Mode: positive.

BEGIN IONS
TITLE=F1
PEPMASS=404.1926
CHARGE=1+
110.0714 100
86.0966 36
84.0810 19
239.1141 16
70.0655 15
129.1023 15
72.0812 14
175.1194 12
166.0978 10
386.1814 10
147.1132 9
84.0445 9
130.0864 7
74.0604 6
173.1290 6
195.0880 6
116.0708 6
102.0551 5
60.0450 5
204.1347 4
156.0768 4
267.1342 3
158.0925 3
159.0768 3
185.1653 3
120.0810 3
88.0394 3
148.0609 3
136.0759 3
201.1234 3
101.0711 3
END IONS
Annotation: [M+H]+ of C19H25N5O5; a weak lead is CC(O)C(NC(=O)C(N)Cc1cnc[nH]1)C(=O)NC(Cc1ccccc1)C(=O)O or something close to it. Likely class: Polypeptides. This scan alone may not settle the call. Elutes at 0.5 min.
Peaks: 60.0450: C2H6NO+ | 70.0655: C4H8N+ | 72.0812: C4H10N+ | 74.0604: C3H8NO+ | 84.0445: C4H6NO+ | 84.0810: C5H10N+ | 86.0966: C5H12N+ | 102.0551: C4H8NO2+ | 110.0714: C5H8N3+ | 116.0708: C5H10NO2+ | 129.1023: C6H13N2O+ | 130.0864: C6H12NO2+ | 147.1132: C6H15N2O2+ | 156.0768: C6H10N3O2+ | 166.0978: C8H12N3O+ | 173.1290: C8H17N2O2+ | 175.1194: C6H15N4O2+ | 195.0880: C8H11N4O2+ | 204.1347: C8H18N3O3+ | 239.1141: C10H15N4O3+ (C9H11NO2 lost) | 386.1814: C19H24N5O4+ (H2O lost)
Chance of each structure for C19H25N5O5 [M+H]+: CC(O)C(NC(=O)C(N)Cc1cnc[nH]1)C(=O)NC(Cc1ccccc1)C(=O)O 70% | not listed 30%

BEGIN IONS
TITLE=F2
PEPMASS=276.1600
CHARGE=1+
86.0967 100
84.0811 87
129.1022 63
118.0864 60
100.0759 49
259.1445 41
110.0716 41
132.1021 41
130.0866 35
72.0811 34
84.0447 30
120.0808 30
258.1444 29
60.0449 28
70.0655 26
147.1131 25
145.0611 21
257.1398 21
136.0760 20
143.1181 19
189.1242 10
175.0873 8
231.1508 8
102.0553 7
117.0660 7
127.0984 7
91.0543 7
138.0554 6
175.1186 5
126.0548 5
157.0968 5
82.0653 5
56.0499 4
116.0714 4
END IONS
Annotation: Tentative composition C16H22NO3+. Elutes at 0.6 min.
Peaks: 56.0499: C3H6N+ | 60.0449: C2H6NO+ | 70.0655: C4H8N+ | 72.0811: C4H10N+ | 82.0653: C5H8N+ (C11H14O3 lost) | 84.0447: C4H6NO+ (C12H16O2 lost) | 84.0811: C5H10N+ (C11H12O3 lost) | 86.0967: C5H12N+ (C11H10O3 lost) | 91.0543: C7H7+ (C9H15NO3 lost) | 100.0759: C5H10NO+ (C11H12O2 lost) | 102.0553: C4H8NO2+ (C12H14O lost) | 116.0714: C5H10NO2+ (C11H12O lost) | 118.0864: C5H12NO2+ (C11H10O lost) | 120.0808: C8H10N+ (C8H12O3 lost) | 126.0548: C6H8NO2+ (C10H14O lost) | 130.0866: C6H12NO2+ (C10H10O lost) | 132.1021: C6H14NO2+ (C10H8O lost) | 136.0760: C8H10NO+ (C8H12O2 lost) | 138.0554: C7H8NO2+ (C9H14O lost)

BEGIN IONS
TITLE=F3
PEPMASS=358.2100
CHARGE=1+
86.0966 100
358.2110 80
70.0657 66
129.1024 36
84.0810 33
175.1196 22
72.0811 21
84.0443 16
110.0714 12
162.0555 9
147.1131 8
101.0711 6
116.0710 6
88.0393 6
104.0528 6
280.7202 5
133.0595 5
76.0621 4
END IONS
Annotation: Tentative composition C18H29N3NaO3+. Another ion of the same compound would help confirm this. Elutes at 1.5 min.
Peaks: 70.0657: C4H8N+ | 72.0811: C4H10N+ | 84.0443: C4H6NO+ | 84.0810: C5H10N+ | 86.0966: C5H12N+ | 88.0393: C3H6NO2+ | 101.0711: C4H9N2O+ | 110.0714: C5H8N3+ | 116.0710: C5H10NO2+ | 129.1024: C6H13N2O+ | 147.1131: C6H15N2O2+ | 162.0555: C9H8NO2+ (C9H21N2NaO lost) | 358.2110: precursor

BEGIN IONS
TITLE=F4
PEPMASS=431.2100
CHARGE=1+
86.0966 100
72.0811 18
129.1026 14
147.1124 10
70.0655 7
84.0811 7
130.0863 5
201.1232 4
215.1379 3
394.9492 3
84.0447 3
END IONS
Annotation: Fragments with one fitting formula: 147.1124 C6H15N2O2+, 129.1026 C6H13N2O+, 86.0966 C5H12N+, 84.0811 C5H10N+, 72.0811 C4H10N+, 70.0655 C4H8N+. Often a marker: 86.0966 (leucine or isoleucine immonium); isomers are possible. Elutes at 1.6 min.

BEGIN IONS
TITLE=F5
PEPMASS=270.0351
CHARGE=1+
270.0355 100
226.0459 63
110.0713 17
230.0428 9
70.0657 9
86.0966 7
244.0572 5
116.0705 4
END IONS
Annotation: Mass differences fit CO2 to 226.0459. Formula candidates: C5H14NNaO8P+ 0.56; C12H13ClNO2S+ 0.37. If right, neutral C5H14NO8P, [M+Na]+. If C5H14NNaO8P+: main product ions: 230.0428 C5H13NO7P+, 226.0459 C4H14NNaO6P+, 116.0705 C5H10NO2+, 70.0657 C4H8N+. Elutes at 1.7 min.

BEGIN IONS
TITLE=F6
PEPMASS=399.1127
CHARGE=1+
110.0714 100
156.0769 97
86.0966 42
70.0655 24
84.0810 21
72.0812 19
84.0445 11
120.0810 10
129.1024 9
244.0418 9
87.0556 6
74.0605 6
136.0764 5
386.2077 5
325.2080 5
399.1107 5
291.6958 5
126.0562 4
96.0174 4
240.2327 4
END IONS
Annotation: Fragments with one fitting formula: 156.0769 C6H10N3O2+, 136.0764 C8H10NO+, 129.1024 C6H13N2O+, 120.0810 C8H10N+, 110.0714 C5H8N3+, 87.0556 C3H7N2O+, 86.0966 C5H12N+, 84.0810 C5H10N+, 84.0445 C4H6NO+, 74.0605 C3H8NO+, 72.0812 C4H10N+, 70.0655 C4H8N+. Often a marker: 110.0714 (histidine immonium), 86.0966 (leucine or isoleucine immonium), 84.0810 (lysine or pipecolate immonium); isomers are possible. Formula candidates: C19H19N4O4S+ 0.31. Elutes at 1.9 min.

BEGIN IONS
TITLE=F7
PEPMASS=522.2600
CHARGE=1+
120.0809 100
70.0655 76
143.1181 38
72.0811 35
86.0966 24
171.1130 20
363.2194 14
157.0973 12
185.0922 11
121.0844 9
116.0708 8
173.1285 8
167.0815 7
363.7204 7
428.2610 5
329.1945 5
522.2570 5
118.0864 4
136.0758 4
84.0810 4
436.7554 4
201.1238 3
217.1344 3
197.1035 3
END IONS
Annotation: Fragments with one fitting formula: 171.1130 C8H15N2O2+, 157.0973 C7H13N2O2+, 143.1181 C7H15N2O+, 120.0809 C8H10N+, 116.0708 C5H10NO2+, 86.0966 C5H12N+, 72.0811 C4H10N+, 70.0655 C4H8N+. Often a marker: 120.0809 (phenylalanine immonium), 86.0966 (leucine or isoleucine immonium), 70.0655 (proline immonium); isomers are possible. Formula candidates: C29H36N3O6+ 0.31. Elutes at 3.2 min.

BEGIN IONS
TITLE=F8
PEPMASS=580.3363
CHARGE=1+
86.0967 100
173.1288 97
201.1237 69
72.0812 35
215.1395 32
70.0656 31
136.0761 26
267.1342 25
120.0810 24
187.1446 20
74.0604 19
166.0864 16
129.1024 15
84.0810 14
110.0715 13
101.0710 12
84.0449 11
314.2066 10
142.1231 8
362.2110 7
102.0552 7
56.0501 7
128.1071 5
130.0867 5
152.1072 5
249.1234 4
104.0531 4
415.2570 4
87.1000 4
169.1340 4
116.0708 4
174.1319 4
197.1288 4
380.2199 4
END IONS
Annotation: Fragments with one fitting formula: 173.1288 C8H17N2O2+, 142.1231 C8H16NO+, 136.0761 C8H10NO+, 130.0867 C6H12NO2+, 129.1024 C6H13N2O+, 128.1071 C7H14NO+, 120.0810 C8H10N+, 110.0715 C5H8N3+, 102.0552 C4H8NO2+, 101.0710 C4H9N2O+, 86.0967 C5H12N+, 84.0810 C5H10N+, 84.0449 C4H6NO+, 74.0604 C3H8NO+, 72.0812 C4H10N+, 70.0656 C4H8N+, 56.0501 C3H6N+. Often a marker: 136.0761 (tyrosine immonium), 120.0810 (phenylalanine immonium), 86.0967 (leucine or isoleucine immonium); isomers are possible. Elutes at 3.3 min.

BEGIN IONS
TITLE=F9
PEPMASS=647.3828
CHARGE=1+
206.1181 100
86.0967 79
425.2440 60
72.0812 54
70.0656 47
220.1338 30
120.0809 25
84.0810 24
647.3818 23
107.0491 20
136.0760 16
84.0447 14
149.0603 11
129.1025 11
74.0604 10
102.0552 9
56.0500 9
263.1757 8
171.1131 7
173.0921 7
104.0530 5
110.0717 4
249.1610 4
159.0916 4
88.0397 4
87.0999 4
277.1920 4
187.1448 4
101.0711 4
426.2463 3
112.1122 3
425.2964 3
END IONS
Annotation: Fragments with one fitting formula: 173.0921 C7H13N2O3+, 171.1131 C8H15N2O2+, 136.0760 C8H10NO+, 129.1025 C6H13N2O+, 120.0809 C8H10N+, 107.0491 C7H7O+, 102.0552 C4H8NO2+, 86.0967 C5H12N+, 84.0810 C5H10N+, 84.0447 C4H6NO+, 74.0604 C3H8NO+, 72.0812 C4H10N+, 70.0656 C4H8N+, 56.0500 C3H6N+. Often a marker: 136.0760 (tyrosine immonium), 120.0809 (phenylalanine immonium), 86.0967 (leucine or isoleucine immonium); isomers are possible. Elutes at 3.4 min.

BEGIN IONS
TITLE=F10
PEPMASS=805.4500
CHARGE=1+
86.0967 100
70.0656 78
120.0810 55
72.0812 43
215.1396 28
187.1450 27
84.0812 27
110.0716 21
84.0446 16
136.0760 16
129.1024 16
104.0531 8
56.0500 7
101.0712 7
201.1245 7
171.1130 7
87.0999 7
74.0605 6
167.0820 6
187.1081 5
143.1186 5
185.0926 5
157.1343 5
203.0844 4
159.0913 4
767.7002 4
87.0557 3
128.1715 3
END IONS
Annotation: Fragments with one fitting formula: 171.1130 C8H15N2O2+, 167.0820 C8H11N2O2+, 143.1186 C7H15N2O+, 136.0760 C8H10NO+, 129.1024 C6H13N2O+, 120.0810 C8H10N+, 110.0716 C5H8N3+, 101.0712 C4H9N2O+, 86.0967 C5H12N+, 84.0812 C5H10N+, 84.0446 C4H6NO+, 74.0605 C3H8NO+, 72.0812 C4H10N+, 70.0656 C4H8N+, 56.0500 C3H6N+. Often a marker: 136.0760 (tyrosine immonium), 120.0810 (phenylalanine immonium), 110.0716 (histidine immonium); isomers are possible. Elutes at 3.6 min.

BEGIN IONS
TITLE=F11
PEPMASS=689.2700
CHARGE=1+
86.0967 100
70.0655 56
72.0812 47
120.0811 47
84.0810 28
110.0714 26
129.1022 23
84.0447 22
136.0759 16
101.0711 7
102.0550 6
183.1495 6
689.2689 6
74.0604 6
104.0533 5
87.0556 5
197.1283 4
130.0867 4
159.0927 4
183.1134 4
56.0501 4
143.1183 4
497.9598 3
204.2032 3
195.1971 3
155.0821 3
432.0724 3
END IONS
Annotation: Fragments with one fitting formula: 136.0759 C8H10NO+, 129.1022 C6H13N2O+, 120.0811 C8H10N+, 110.0714 C5H8N3+, 102.0550 C4H8NO2+, 101.0711 C4H9N2O+, 86.0967 C5H12N+, 84.0810 C5H10N+, 84.0447 C4H6NO+, 74.0604 C3H8NO+, 72.0812 C4H10N+, 70.0655 C4H8N+. Often a marker: 136.0759 (tyrosine immonium), 120.0811 (phenylalanine immonium), 110.0714 (histidine immonium); isomers are possible. Elutes at 3.7 min.

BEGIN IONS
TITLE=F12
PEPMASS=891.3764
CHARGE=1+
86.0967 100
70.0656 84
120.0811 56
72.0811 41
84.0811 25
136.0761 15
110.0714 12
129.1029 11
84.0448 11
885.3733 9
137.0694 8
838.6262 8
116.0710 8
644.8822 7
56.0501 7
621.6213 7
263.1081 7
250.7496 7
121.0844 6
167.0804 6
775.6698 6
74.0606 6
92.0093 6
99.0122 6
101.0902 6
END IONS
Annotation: Fragments with one fitting formula: 136.0761 C8H10NO+, 129.1029 C6H13N2O+, 120.0811 C8H10N+, 116.0710 C5H10NO2+, 110.0714 C5H8N3+, 86.0967 C5H12N+, 84.0811 C5H10N+, 84.0448 C4H6NO+, 74.0606 C3H8NO+, 72.0811 C4H10N+, 70.0656 C4H8N+, 56.0501 C3H6N+. Often a marker: 136.0761 (tyrosine immonium), 120.0811 (phenylalanine immonium), 86.0967 (leucine or isoleucine immonium); isomers are possible. Elutes at 3.8 min.

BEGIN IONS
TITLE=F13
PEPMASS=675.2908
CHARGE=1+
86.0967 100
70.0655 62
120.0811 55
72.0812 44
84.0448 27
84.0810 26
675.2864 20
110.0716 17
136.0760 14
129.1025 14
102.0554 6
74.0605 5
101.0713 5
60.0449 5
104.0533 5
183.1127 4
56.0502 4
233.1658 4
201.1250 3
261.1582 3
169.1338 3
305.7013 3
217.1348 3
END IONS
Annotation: Fragments with one fitting formula: 136.0760 C8H10NO+, 129.1025 C6H13N2O+, 120.0811 C8H10N+, 110.0716 C5H8N3+, 102.0554 C4H8NO2+, 86.0967 C5H12N+, 84.0810 C5H10N+, 84.0448 C4H6NO+, 74.0605 C3H8NO+, 72.0812 C4H10N+, 70.0655 C4H8N+. Often a marker: 120.0811 (phenylalanine immonium), 110.0716 (histidine immonium), 86.0967 (leucine or isoleucine immonium); isomers are possible. Formula candidates: C37H43N2O10+ 0.10. Elutes at 3.8 min.

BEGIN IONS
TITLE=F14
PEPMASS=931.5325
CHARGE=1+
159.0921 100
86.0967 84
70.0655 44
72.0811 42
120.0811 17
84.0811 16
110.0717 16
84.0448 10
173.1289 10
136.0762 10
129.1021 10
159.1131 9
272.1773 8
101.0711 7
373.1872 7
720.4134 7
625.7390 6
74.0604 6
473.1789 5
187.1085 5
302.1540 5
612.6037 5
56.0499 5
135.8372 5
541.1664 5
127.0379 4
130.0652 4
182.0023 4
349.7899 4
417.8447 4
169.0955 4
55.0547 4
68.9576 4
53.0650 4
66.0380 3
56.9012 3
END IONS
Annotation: Fragments with one fitting formula: 173.1289 C8H17N2O2+, 159.1131 C7H15N2O2+, 159.0921 C10H11N2+, 136.0762 C8H10NO+, 120.0811 C8H10N+, 110.0717 C5H8N3+, 101.0711 C4H9N2O+, 86.0967 C5H12N+, 84.0811 C5H10N+, 84.0448 C4H6NO+, 74.0604 C3H8NO+, 72.0811 C4H10N+, 70.0655 C4H8N+. Often a marker: 159.0921 (tryptophan immonium), 120.0811 (phenylalanine immonium), 110.0717 (histidine immonium); isomers are possible. Elutes at 3.8 min.

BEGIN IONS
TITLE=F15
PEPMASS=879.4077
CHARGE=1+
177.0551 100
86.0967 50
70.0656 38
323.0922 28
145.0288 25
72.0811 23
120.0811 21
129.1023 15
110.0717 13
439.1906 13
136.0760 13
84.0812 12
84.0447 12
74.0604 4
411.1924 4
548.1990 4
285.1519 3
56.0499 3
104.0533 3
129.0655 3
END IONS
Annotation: Fragments with one fitting formula: 136.0760 C8H10NO+, 129.1023 C6H13N2O+, 120.0811 C8H10N+, 110.0717 C5H8N3+, 86.0967 C5H12N+, 84.0812 C5H10N+, 84.0447 C4H6NO+, 72.0811 C4H10N+, 70.0656 C4H8N+. Often a marker: 120.0811 (phenylalanine immonium), 86.0967 (leucine or isoleucine immonium), 70.0656 (proline immonium); isomers are possible. Elutes at 4.1 min.

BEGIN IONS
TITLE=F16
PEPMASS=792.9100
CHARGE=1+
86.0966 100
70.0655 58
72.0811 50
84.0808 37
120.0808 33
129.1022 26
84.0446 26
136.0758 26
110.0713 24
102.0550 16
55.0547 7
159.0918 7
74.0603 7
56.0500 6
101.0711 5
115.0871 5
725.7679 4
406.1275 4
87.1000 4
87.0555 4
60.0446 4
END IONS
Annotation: Fragments with one fitting formula: 159.0918 C10H11N2+, 136.0758 C8H10NO+, 129.1022 C6H13N2O+, 120.0808 C8H10N+, 110.0713 C5H8N3+, 102.0550 C4H8NO2+, 101.0711 C4H9N2O+, 86.0966 C5H12N+, 84.0808 C5H10N+, 84.0446 C4H6NO+, 74.0603 C3H8NO+, 72.0811 C4H10N+, 70.0655 C4H8N+, 56.0500 C3H6N+, 55.0547 C4H7+. Often a marker: 136.0758 (tyrosine immonium), 120.0808 (phenylalanine immonium), 110.0713 (histidine immonium); isomers are possible. Elutes at 4.4 min.

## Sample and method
Species: Mus musculus
MS platform: Q Exactive
Preparation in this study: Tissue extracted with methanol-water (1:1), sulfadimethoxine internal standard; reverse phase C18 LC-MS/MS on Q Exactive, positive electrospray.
Extract: methanol-water (1:1)
Material: colon
Method: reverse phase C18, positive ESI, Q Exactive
Project: ABX 3D Mouse Plates 1-16
